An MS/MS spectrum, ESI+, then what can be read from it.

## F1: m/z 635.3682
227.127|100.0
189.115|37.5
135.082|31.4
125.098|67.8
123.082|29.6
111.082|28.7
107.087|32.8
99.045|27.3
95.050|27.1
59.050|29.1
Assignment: By mass alone: 111.082 C7H11O+, 107.087 C8H11+, 99.045 C5H7O2+, 95.050 C6H7O+, 59.050 C3H7O+. tR 246 s.

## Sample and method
Organism or sample type: Homo sapiens
Mass spectrometer: Q Exactive
Preparation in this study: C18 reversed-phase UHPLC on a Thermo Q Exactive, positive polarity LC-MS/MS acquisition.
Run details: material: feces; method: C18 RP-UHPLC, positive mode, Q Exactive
Dataset: ONR HumanStudy
